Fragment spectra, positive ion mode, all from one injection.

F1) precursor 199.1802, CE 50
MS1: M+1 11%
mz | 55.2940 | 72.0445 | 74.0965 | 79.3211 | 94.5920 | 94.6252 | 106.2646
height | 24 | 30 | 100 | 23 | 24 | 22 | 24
assignment | - | C3H6NO+ | C4H12N+ | - | - | - | -
Assignment: Likely formula C11H22N2O ([M+H]+, ion C11H23N2O+). Class: Organic carbonic acids and derivatives. This scan alone may not settle the call. Estimated probability 0.89. It comes off at 3.3 min.
Structure candidates for C11H22N2O [M+H]+, most likely first: 3-cyclohexyl-1,1-diethylurea, CCN(CC)C(=O)NC1CCCCC1 (0.18); other (0.82)

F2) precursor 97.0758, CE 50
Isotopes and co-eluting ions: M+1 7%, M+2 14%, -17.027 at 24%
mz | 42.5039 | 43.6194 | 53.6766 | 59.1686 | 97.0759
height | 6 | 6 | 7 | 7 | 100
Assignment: The ion is C5H9N2+. This scan alone may not settle the call. It comes off at 3.3 min.

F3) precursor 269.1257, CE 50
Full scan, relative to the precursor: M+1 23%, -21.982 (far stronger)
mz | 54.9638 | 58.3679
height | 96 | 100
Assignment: The ion is C14H18N2NaO2+. This scan alone may not settle the call. Some main peaks are unassigned, so the spectrum may be mixed. It comes off at 3.3 min.

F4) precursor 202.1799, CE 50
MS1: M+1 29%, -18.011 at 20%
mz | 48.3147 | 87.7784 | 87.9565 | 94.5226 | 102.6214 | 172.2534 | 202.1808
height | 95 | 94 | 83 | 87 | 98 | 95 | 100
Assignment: The ion is C11H24NO2+. This scan alone may not settle the call. Some main peaks are unassigned, so the spectrum may be mixed. It comes off at 3.3 min.

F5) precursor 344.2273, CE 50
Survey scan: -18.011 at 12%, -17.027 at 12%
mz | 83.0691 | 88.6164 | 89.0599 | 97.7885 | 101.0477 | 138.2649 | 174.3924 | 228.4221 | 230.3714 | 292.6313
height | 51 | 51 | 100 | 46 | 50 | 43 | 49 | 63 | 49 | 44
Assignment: Ion formula probably C14H34NO8+. Some main peaks are unassigned, so the spectrum may be mixed. It comes off at 3.3 min.

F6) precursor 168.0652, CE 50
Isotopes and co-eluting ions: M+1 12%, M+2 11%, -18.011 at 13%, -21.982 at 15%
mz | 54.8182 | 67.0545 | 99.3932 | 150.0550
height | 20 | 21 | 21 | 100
assignment | - | C5H7+ | - | C8H8NO2+
Assignment: Likely formula C8H9NO3 ([M+H]+, ion C8H10NO3+). Estimated probability 0.77. It comes off at 3.3 min.

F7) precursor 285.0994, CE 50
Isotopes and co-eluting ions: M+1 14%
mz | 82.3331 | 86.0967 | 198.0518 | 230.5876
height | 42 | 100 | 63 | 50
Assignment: The ion is C14H18KN2O2+. Another ion of the same compound would help confirm this. Some main peaks are unassigned, so the spectrum may be mixed. It comes off at 3.3 min.

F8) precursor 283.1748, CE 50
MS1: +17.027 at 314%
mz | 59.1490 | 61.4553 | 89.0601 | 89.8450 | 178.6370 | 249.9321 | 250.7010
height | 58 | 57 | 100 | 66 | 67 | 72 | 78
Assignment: The ion is C12H27O7+. This scan alone may not settle the call. Some main peaks are unassigned, so the spectrum may be mixed. It comes off at 3.3 min.

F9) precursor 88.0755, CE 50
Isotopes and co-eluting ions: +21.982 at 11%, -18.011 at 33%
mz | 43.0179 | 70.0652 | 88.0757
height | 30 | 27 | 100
assignment | C2H3O+ | C4H8N+ | C4H10NO+ (precursor)
Assignment: Likely formula C4H9NO ([M+H]+, ion C4H10NO+). Estimated probability 0.88. It comes off at 3.3 min.
Structure candidates for C4H9NO [M+H]+, most likely first: Dimethylacetamide, CC(=O)N(C)C (0.24); 3-aminobutan-2-one, CC(=O)C(C)N (0.07); pyrrolidin-3-ol, OC1CCNC1 (0.04); 2-(1-Aziridinyl)ethanol, OCCN1CC1 (0.03); other (0.62)

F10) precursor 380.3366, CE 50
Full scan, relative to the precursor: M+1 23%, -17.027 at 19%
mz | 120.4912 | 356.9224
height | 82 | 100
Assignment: Ion formula probably C20H46NO5+. This scan alone may not settle the call. Some main peaks are unassigned, so the spectrum may be mixed. It comes off at 3.3 min.

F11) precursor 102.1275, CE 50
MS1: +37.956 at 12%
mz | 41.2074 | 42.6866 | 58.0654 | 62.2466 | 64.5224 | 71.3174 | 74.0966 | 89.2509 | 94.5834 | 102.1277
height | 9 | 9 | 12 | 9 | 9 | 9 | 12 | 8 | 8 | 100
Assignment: Likely formula C6H15N ([M+H]+, ion C6H16N+). It comes off at 3.3 min.

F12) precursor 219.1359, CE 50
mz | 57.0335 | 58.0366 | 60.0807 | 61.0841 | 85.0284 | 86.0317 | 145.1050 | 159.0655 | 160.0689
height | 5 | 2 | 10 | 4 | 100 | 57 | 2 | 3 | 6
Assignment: Formula: undetermined. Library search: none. The spectrum may be mixed. It comes off at 3.3 min.

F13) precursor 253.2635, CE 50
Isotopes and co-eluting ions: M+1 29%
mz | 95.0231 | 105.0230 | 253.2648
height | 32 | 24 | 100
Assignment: Ion formula probably C16H33N2+. This scan alone may not settle the call. It comes off at 3.3 min.

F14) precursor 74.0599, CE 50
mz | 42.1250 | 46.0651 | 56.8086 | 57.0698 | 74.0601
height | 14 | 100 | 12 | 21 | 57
assignment | - | C2H8N+ | - | - | C3H8NO+ (precursor)
Assignment: Likely formula C3H7NO ([M+H]+, ion C3H8NO+). Estimated probability 0.98. The spectrum may be mixed. It comes off at 3.3 min.
Structure candidates for C3H7NO [M+H]+, most likely first: Dimethylformamide, CN(C)C=O (0.49); N-Methylacetamide, CNC(C)=O (0.11); other (0.40)

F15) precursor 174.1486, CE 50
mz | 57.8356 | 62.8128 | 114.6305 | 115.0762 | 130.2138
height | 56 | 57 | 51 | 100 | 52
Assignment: The ion is C9H20NO2+. This scan alone may not settle the call. Some main peaks are unassigned, so the spectrum may be mixed. The spectrum may be mixed. It comes off at 3.3 min.

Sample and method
Organism or sample type: Homo sapiens (uninfected)
Instrument: Thermo Orbitrap Exploris 240
Sample metadata: treatment: vehicle (DMSO); health: uninfected; material: red blood cells; time: 12 h; chromatography: HILIC; Atlantis Premier BEH Z-HILIC (100 x 2.1mm, 1.7um)
Title: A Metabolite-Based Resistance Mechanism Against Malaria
